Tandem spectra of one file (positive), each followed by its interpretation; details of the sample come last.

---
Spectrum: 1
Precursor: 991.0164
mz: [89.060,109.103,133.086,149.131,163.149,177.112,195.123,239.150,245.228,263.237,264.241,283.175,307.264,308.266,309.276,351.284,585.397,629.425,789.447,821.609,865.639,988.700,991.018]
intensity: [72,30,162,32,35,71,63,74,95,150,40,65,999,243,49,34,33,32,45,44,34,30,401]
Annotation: Small ions: 89.060 C4H9O2+. No confident formula. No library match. Eluted at 11.4 min.

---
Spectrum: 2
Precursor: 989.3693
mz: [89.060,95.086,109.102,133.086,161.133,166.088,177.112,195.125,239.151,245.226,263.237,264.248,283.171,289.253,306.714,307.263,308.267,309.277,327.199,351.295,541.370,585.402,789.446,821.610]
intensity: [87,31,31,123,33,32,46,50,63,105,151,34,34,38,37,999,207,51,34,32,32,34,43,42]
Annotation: Small ions: 89.060 C4H9O2+. No confident formula. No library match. Eluted at 11.6 min.

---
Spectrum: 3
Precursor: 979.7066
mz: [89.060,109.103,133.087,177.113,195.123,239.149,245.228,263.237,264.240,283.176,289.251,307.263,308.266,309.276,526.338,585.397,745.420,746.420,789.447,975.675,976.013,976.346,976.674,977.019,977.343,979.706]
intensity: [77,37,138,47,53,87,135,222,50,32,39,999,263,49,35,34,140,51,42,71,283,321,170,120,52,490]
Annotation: Small ions: 89.060 C4H9O2+. No confident formula. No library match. Eluted at 11.5 min.

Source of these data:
Source given for the study: food metagenome
MS platform: maXis
Preparation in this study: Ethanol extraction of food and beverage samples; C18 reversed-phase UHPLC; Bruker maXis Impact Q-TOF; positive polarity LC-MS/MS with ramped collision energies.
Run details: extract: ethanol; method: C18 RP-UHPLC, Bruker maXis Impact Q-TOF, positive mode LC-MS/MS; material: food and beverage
Study: Global Foodomics dataset 3500
